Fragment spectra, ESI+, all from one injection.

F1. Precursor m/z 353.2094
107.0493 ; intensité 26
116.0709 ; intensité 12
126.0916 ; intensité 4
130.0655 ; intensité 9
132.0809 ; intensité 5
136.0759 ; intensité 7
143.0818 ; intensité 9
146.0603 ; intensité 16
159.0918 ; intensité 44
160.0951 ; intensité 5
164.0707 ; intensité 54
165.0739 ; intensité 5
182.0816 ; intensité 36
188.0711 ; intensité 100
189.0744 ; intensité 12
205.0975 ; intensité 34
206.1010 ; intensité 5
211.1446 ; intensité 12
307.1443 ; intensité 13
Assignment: Fragments with one fitting formula: 159.0918 C10H11N2+, 143.0818 C6H11N2O2+, 136.0759 C8H10NO+, 130.0655 C9H8N+, 116.0709 C5H10NO2+, 107.0493 C7H7O+. Commonly read as 159.0918 (tryptophan immonium), though other structures fit. Formula: undetermined. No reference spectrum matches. tR 206 s.

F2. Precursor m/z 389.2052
71.0858 ; intensité 4 [C5H11+]
149.0235 ; intensité 33 [C8H5O3+]
228.0996 ; intensité 6 [C12H15NNaO2+]
246.1101 ; intensité 100 [C12H17NNaO3+]
247.1137 ; intensité 14
371.1951 ; intensité 4 [C19H28N2NaO4+ loss of H2O]
Assignment: Best ion formula, uncertain: C19H30N2NaO5+. tR 217 s.

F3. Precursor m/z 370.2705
74.0603 ; intensité 16 [C3H8NO+]
86.0965 ; intensité 11 [C5H12N+]
95.0855 ; intensité 8 [C7H11+]
98.0965 ; intensité 40 [C6H12N+]
112.1122 ; intensité 100 [C7H14N+]
113.1155 ; intensité 8
132.1023 ; intensité 9 [C6H14NO2+]
138.0918 ; intensité 9 [C8H12NO+]
183.1863 ; intensité 5 [C11H23N2+]
187.1444 ; intensité 8 [C9H19N2O2+]
193.1343 ; intensité 5 [C11H17N2O+]
194.1181 ; intensité 4 [C11H16NO2+]
195.1131 ; intensité 8 [C10H15N2O2+]
211.1441 ; intensité 7 [C11H19N2O2+]
211.1808 ; intensité 54 [C12H23N2O+]
212.1842 ; intensité 8
225.1963 ; intensité 25 [C13H25N2O+]
233.1495 ; intensité 11 [C10H21N2O4+]
239.1391 ; intensité 10 [C12H19N2O3+]
239.1754 ; intensité 16 [C13H23N2O2+]
246.1101 ; intensité 8
253.1906 ; intensité 7 [C14H25N2O2+]
Assignment: Ion C19H36N3O4+, likely [M+H]+ of C19H35N3O4; structure open. tR 209 s.

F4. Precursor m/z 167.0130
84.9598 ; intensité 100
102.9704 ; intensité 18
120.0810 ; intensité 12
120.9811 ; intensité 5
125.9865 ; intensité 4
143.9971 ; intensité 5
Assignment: Likely calcium adduct ion: CaC5H7N2O2+. tR 210 s.

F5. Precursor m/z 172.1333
55.0548 ; intensité 51 [C4H7+]
60.0448 ; intensité 5 [C2H6NO+]
67.0546 ; intensité 5 [C5H7+]
70.0655 ; intensité 7 [C4H8N+]
71.0495 ; intensité 4 [C4H7O+]
81.0701 ; intensité 7 [C6H9+ loss of C3H9NO2]
83.0857 ; intensité 100 [C6H11+ loss of C3H7NO2]
84.0891 ; intensité 9
86.0965 ; intensité 5 [C5H12N+ loss of C4H6O2]
89.0711 ; intensité 7
95.0856 ; intensité 6 [C7H11+ loss of C2H7NO2]
97.0649 ; intensité 5 [C6H9O+ loss of C3H9NO]
98.0965 ; intensité 76 [C6H12N+ loss of C3H6O2]
99.0806 ; intensité 26 [C6H11O+ loss of C3H7NO]
99.1000 ; intensité 6
100.1122 ; intensité 5 [C6H14N+ loss of C3H4O2]
109.0651 ; intensité 5 [C7H9O+ loss of C2H9NO]
109.1015 ; intensité 8 [C8H13+ loss of CH5NO2]
126.0917 ; intensité 66 [C7H12NO+ loss of C2H6O]
127.0758 ; intensité 8 [C7H11O2+ loss of C2H7N]
127.1120 ; intensité 62 [C8H15O+ loss of CH3NO]
130.9669 ; intensité 6
148.9774 ; intensité 9
150.0145 ; intensité 7
156.1021 ; intensité 33 [C8H14NO2+ loss of CH4]
172.1334 ; intensité 32 [C9H18NO2+ (precursor)]
Assignment: Ion C9H18NO2+, likely [M+H]+ of C9H17NO2; structure open. tR 202 s.

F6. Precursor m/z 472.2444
55.0548 ; intensité 21 [C4H7+]
81.0701 ; intensité 13 [C6H9+]
83.0857 ; intensité 28 [C6H11+]
86.0966 ; intensité 13 [C5H12N+]
91.8893 ; intensité 13
95.0857 ; intensité 16 [C7H11+]
107.0857 ; intensité 13 [C8H11+]
109.1016 ; intensité 18 [C8H13+]
120.0810 ; intensité 38 [C8H10N+]
126.0917 ; intensité 49 [C7H12NO+]
133.1017 ; intensité 11 [C10H13+]
164.0705 ; intensité 47 [C9H10NO2+]
166.0865 ; intensité 83 [C9H12NO2+]
168.1025 ; intensité 20 [C9H14NO2+]
180.1021 ; intensité 100 [C10H14NO2+]
182.0815 ; intensité 74 [C9H12NO3+]
269.1290 ; intensité 13 [C16H17N2O2+]
287.1389 ; intensité 82 [C16H19N2O3+]
293.1867 ; intensité 12 [C16H25N2O3+]
303.1711 ; intensité 16 [C17H23N2O3+]
329.1497 ; intensité 42 [C18H21N2O4+]
330.1524 ; intensité 12
347.1601 ; intensité 79 [C18H23N2O5+]
348.1641 ; intensité 18
412.2244 ; intensité 11 [C23H30N3O4+ loss of C2H4O2]
453.2558 ; intensité 11
454.2342 ; intensité 24 [C25H32N3O5+ loss of H2O]
472.2444 ; intensité 99 [C25H34N3O6+ (precursor)]
Assignment: Best ion formula, uncertain: C25H34N3O6+. tR 222 s.

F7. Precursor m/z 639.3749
55.0547 ; intensité 12 [C4H7+]
70.0655 ; intensité 14 [C4H8N+]
83.0857 ; intensité 15 [C6H11+]
89.0599 ; intensité 5
126.0916 ; intensité 13 [C7H12NO+]
168.1024 ; intensité 7 [C9H14NO2+]
177.1027 ; intensité 6 [C10H13N2O+]
180.1022 ; intensité 51 [C10H14NO2+]
181.1052 ; intensité 10
188.0717 ; intensité 6 [C11H10NO2+]
210.1127 ; intensité 6 [C11H16NO3+]
289.1559 ; intensité 6 [C16H21N2O3+]
301.1545 ; intensité 52 [C17H21N2O3+]
303.1712 ; intensité 13 [C17H23N2O3+]
329.1506 ; intensité 17 [C18H21N2O4+]
329.1833 ; intensité 40 [C14H25N4O5+]
330.1879 ; intensité 15
331.1893 ; intensité 14 [C18H25N3O3+•]
332.1926 ; intensité 14
333.1653 ; intensité 6
334.2401 ; intensité 5
343.1649 ; intensité 30 [C19H23N2O4+]
344.1733 ; intensité 100 [C19H24N2O4+•]
345.1772 ; intensité 17
468.2495 ; intensité 65 [C26H34N3O5+]
469.2529 ; intensité 21
593.3345 ; intensité 27 [C33H45N4O6+ loss of C2H6O]
594.3347 ; intensité 11
Assignment: Best ion formula, uncertain: C35H51N4O7+. A better scan would help confirm this. tR 219 s.

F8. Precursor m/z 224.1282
108.0809 ; intensité 35 [C7H10N+]
109.0843 ; intensité 4
113.9639 ; intensité 5
136.0760 ; intensité 4 [C8H10NO+ loss of C4H8O2]
141.9588 ; intensité 4
149.1327 ; intensité 2 [C11H17+ loss of CHNO3]
150.0916 ; intensité 3 [C9H12NO+ loss of C3H6O2]
159.9693 ; intensité 2
168.1020 ; intensité 4 [C9H14NO2+ loss of C3H4O]
196.0973 ; intensité 52 [C10H14NO3+ loss of C2H4]
197.1008 ; intensité 6
224.1281 ; intensité 100 [C12H18NO3+ (precursor)]
Assignment: Best ion formula, uncertain: C12H18NO3+. tR 225 s.

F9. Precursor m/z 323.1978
59.0496 ; intensité 11 [C3H7O+]
95.0855 ; intensité 7 [C7H11+]
97.0651 ; intensité 4 [C6H9O+]
108.0809 ; intensité 56 [C7H10N+]
109.0846 ; intensité 6
124.0762 ; intensité 5 [C7H10NO+]
138.0916 ; intensité 8 [C8H12NO+]
150.0916 ; intensité 8 [C9H12NO+]
156.1024 ; intensité 6 [C8H14NO2+]
164.0711 ; intensité 5 [C9H10NO2+]
166.0865 ; intensité 21 [C9H12NO2+]
168.1021 ; intensité 100 [C9H14NO2+]
169.1056 ; intensité 11
180.1022 ; intensité 56 [C10H14NO2+]
181.1055 ; intensité 7
245.1657 ; intensité 6 [C15H21N2O+ loss of C2H6O3]
289.1805 ; intensité 5
305.1868 ; intensité 14 [C17H25N2O3+ loss of H2O]
307.1906 ; intensité 4
Assignment: Best ion formula, uncertain: C17H27N2O4+. tR 210 s.

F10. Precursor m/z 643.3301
55.0548 ; intensité 22 [C4H7+]
70.0655 ; intensité 19 [C4H8N+]
83.0857 ; intensité 20 [C6H11+]
91.8892 ; intensité 16
108.0810 ; intensité 13 [C7H10N+]
112.0396 ; intensité 10 [C5H6NO2+]
126.0919 ; intensité 40 [C7H12NO+]
138.0916 ; intensité 12 [C8H12NO+]
150.0916 ; intensité 19 [C9H12NO+]
162.0916 ; intensité 13 [C10H12NO+]
164.0706 ; intensité 13 [C9H10NO2+]
166.0865 ; intensité 27 [C9H12NO2+]
168.1022 ; intensité 14 [C9H14NO2+]
180.1022 ; intensité 100 [C10H14NO2+]
181.1337 ; intensité 10 [C10H17N2O+]
182.0816 ; intensité 10 [C9H12NO3+]
206.0812 ; intensité 11 [C11H12NO3+]
207.1133 ; intensité 11 [C11H15N2O2+]
210.1127 ; intensité 52 [C11H16NO3+]
211.1161 ; intensité 11
223.0892 ; intensité 9
275.1757 ; intensité 19 [C16H23N2O2+]
303.1700 ; intensité 52 [C17H23N2O3+]
331.1650 ; intensité 11 [C18H23N2O4+]
335.1593 ; intensité 9
335.1967 ; intensité 13 [C18H27N2O4+]
353.1705 ; intensité 13 [C17H25N2O6+]
586.0999 ; intensité 10
Assignment: Best ion formula, uncertain: C28H47N6O11+. The call may need more than this one scan. tR 226 s.

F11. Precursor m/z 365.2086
95.0857 ; intensité 5 [C7H11+]
136.0758 ; intensité 7 [C8H10NO+]
138.0919 ; intensité 12 [C8H12NO+]
148.0760 ; intensité 39 [C9H10NO+]
149.0792 ; intensité 5
166.0864 ; intensité 100 [C9H12NO2+]
167.0898 ; intensité 9
180.1022 ; intensité 15 [C10H14NO2+]
184.1339 ; intensité 6 [C10H18NO2+]
194.0817 ; intensité 10 [C10H12NO3+]
222.1127 ; intensité 7 [C12H16NO3+]
224.1284 ; intensité 5 [C12H18NO3+]
231.1491 ; intensité 12 [C14H19N2O+]
240.1227 ; intensité 8 [C12H18NO4+]
273.1599 ; intensité 26 [C16H21N2O2+ loss of C3H8O3]
291.1704 ; intensité 16 [C16H23N2O3+ loss of C3H6O2]
301.1546 ; intensité 8 [C17H21N2O3+ loss of C2H8O2]
319.1653 ; intensité 6 [C17H23N2O4+ loss of C2H6O]
Assignment: Best ion formula, uncertain: C19H29N2O5+. tR 217 s.

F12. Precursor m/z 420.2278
55.0547 ; intensité 10 [C4H7+]
67.0546 ; intensité 7 [C5H7+]
69.0702 ; intensité 7 [C5H9+]
81.0700 ; intensité 11 [C6H9+]
83.0857 ; intensité 19 [C6H11+]
86.0966 ; intensité 8 [C5H12N+]
93.0700 ; intensité 13 [C7H9+]
95.0856 ; intensité 13 [C7H11+]
107.0856 ; intensité 17 [C8H11+]
109.1013 ; intensité 10 [C8H13+]
112.1121 ; intensité 13 [C7H14N+]
113.1157 ; intensité 8
119.0857 ; intensité 11 [C9H11+]
121.1013 ; intensité 9 [C9H13+]
125.0965 ; intensité 7 [C8H13O+]
126.0916 ; intensité 20 [C7H12NO+]
133.1015 ; intensité 10 [C10H13+]
145.1017 ; intensité 8 [C11H13+]
147.1174 ; intensité 7 [C11H15+]
164.0707 ; intensité 9 [C9H10NO2+]
173.1175 ; intensité 9 [C9H17O3+]
173.1328 ; intensité 8 [C13H17+]
180.1022 ; intensité 19 [C10H14NO2+]
275.2005 ; intensité 27
293.2112 ; intensité 17
295.1442 ; intensité 100 [C18H19N2O2+]
296.1485 ; intensité 28
420.2281 ; intensité 9 [C25H30N3O3+ (precursor)]
Assignment: Best ion formula, uncertain: C25H30N3O3+. A better scan would help confirm this. tR 218 s.

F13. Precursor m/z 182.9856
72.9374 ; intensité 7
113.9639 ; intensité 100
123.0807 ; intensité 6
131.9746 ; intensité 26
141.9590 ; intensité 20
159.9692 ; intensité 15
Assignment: Likely inorganic or metal-containing ion. tR 235 s.

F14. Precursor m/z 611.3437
126.0916 ; intensité 6 [C7H12NO+]
166.0863 ; intensité 6 [C9H12NO2+]
168.1021 ; intensité 5 [C9H14NO2+]
180.1022 ; intensité 100 [C10H14NO2+]
181.1055 ; intensité 19
301.1553 ; intensité 4 [C17H21N2O3+]
303.1704 ; intensité 65 [C17H23N2O3+]
304.1739 ; intensité 16
317.1493 ; intensité 5 [C17H21N2O4+]
318.1531 ; intensité 9
344.1736 ; intensité 6
Assignment: Ion C33H47N4O7+, likely [M+H]+ of C33H46N4O7; structure open. A better scan would help confirm this. tR 214 s.

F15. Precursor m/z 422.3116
67.0546 ; intensité 54 [C5H7+]
71.0859 ; intensité 23 [C5H11+]
81.0701 ; intensité 96 [C6H9+]
83.0857 ; intensité 28 [C6H11+]
93.0700 ; intensité 30 [C7H9+]
95.0856 ; intensité 32 [C7H11+]
97.1013 ; intensité 32 [C7H13+]
99.0805 ; intensité 38 [C6H11O+]
107.0856 ; intensité 22 [C8H11+]
109.1014 ; intensité 42 [C8H13+]
119.0857 ; intensité 22 [C9H11+]
123.1171 ; intensité 52 [C9H15+]
125.0965 ; intensité 48 [C8H13O+]
127.0506 ; intensité 42
133.1016 ; intensité 25 [C10H13+]
135.1172 ; intensité 29 [C10H15+]
141.1277 ; intensité 24 [C9H17O+]
149.1328 ; intensité 28 [C11H17+]
155.1069 ; intensité 53 [C9H15O2+]
159.1169 ; intensité 25 [C12H15+]
161.1327 ; intensité 22 [C12H17+]
173.1175 ; intensité 100 [C9H17O3+]
177.1277 ; intensité 22 [C12H17O+]
189.1126 ; intensité 44 [C9H17O4+]
195.1386 ; intensité 52 [C12H19O2+]
213.1490 ; intensité 29 [C12H21O3+]
215.1640 ; intensité 32 [C12H23O3+]
277.2163 ; intensité 78 [C18H29O2+]
Assignment: Probably MG 18:1;O3, C21H40O7, as [M+NH4]+. tR 226 s.

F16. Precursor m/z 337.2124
55.0547 ; intensité 19 [C4H7+]
59.0496 ; intensité 10 [C3H7O+]
81.0700 ; intensité 9 [C6H9+]
83.0857 ; intensité 33 [C6H11+]
87.0442 ; intensité 6 [C4H7O2+]
93.0701 ; intensité 6 [C7H9+]
95.0856 ; intensité 7 [C7H11+]
107.0857 ; intensité 5 [C8H11+]
109.1014 ; intensité 6 [C8H13+]
115.0755 ; intensité 9 [C6H11O2+]
119.0860 ; intensité 6 [C9H11+]
120.0810 ; intensité 8 [C8H10N+]
126.0917 ; intensité 100 [C7H12NO+]
127.0950 ; intensité 9
138.0916 ; intensité 6 [C8H12NO+]
166.0864 ; intensité 76 [C9H12NO2+]
167.0897 ; intensité 6
168.1024 ; intensité 5 [C9H14NO2+]
180.1021 ; intensité 21 [C10H14NO2+]
182.1179 ; intensité 11 [C10H16NO2+]
212.0744 ; intensité 17
212.1284 ; intensité 13 [C11H18NO3+]
285.1849 ; intensité 5
291.1704 ; intensité 86 [C16H23N2O3+ loss of C2H6O]
292.1740 ; intensité 17
307.2018 ; intensité 4 [C17H27N2O3+ loss of CH2O]
321.1685 ; intensité 4
337.2125 ; intensité 10 [C18H29N2O4+ (precursor)]
Assignment: Best ion formula, uncertain: C18H29N2O4+. tR 218 s.

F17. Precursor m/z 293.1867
81.0702 ; intensité 6 [C6H9+]
83.0857 ; intensité 5 [C6H11+]
93.0700 ; intensité 6 [C7H9+]
95.0492 ; intensité 4 [C6H7O+]
95.0856 ; intensité 5 [C7H11+]
99.0442 ; intensité 4 [C5H7O2+]
107.0858 ; intensité 6 [C8H11+]
108.0809 ; intensité 31 [C7H10N+]
121.1015 ; intensité 6 [C9H13+]
135.1173 ; intensité 5 [C10H15+]
150.0916 ; intensité 13 [C9H12NO+]
151.1123 ; intensité 5 [C10H15O+]
157.0496 ; intensité 4
168.1022 ; intensité 100 [C9H14NO2+]
169.1053 ; intensité 12
275.1759 ; intensité 6 [C16H23N2O2+ loss of H2O]
277.2164 ; intensité 5
293.1869 ; intensité 8 [C16H25N2O3+ (precursor)]
Assignment: Best ion formula, uncertain: C16H25N2O3+. A better scan would help confirm this. tR 228 s.

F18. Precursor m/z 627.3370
55.0548 ; intensité 6 [C4H7+]
70.0654 ; intensité 5 [C4H8N+]
83.0857 ; intensité 4 [C6H11+]
86.0966 ; intensité 7 [C5H12N+]
89.0597 ; intensité 6
124.0761 ; intensité 13 [C7H10NO+]
126.0916 ; intensité 7 [C7H12NO+]
133.0860 ; intensité 5
138.0921 ; intensité 5 [C8H12NO+]
164.0708 ; intensité 6 [C9H10NO2+]
166.0866 ; intensité 23 [C9H12NO2+]
167.0895 ; intensité 5
168.1022 ; intensité 13 [C9H14NO2+]
180.1022 ; intensité 58 [C10H14NO2+]
182.0819 ; intensité 11 [C9H12NO3+]
184.0973 ; intensité 5 [C9H14NO3+]
194.0816 ; intensité 4 [C10H12NO3+]
202.0847 ; intensité 9
204.0635 ; intensité 6
293.1862 ; intensité 5 [C16H25N2O3+]
303.1705 ; intensité 100 [C17H23N2O3+]
304.1743 ; intensité 12
305.1859 ; intensité 5 [C17H25N2O3+]
325.1524 ; intensité 4
329.1469 ; intensité 4 [C13H21N4O6+]
339.1306 ; intensité 5 [C14H19N4O6+]
377.1711 ; intensité 4 [C19H25N2O6+]
Assignment: Best ion formula, uncertain: C33H47N4O8+. This ion alone may not settle the call. tR 212 s.

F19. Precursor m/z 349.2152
55.0548 ; intensité 4 [C4H7+]
83.0857 ; intensité 6 [C6H11+]
108.0809 ; intensité 11 [C7H10N+]
126.0916 ; intensité 9 [C7H12NO+]
164.1072 ; intensité 20 [C10H14NO+]
166.0864 ; intensité 20 [C9H12NO2+]
196.0974 ; intensité 17 [C10H14NO3+]
206.1176 ; intensité 5 [C12H16NO2+]
208.1333 ; intensité 5 [C12H18NO2+]
224.1283 ; intensité 100 [C12H18NO3+]
225.1316 ; intensité 13
303.1956 ; intensité 5
349.2129 ; intensité 9 [C19H29N2O4+ (precursor)]
Assignment: Best ion formula, uncertain: C19H29N2O4+. tR 210 s.

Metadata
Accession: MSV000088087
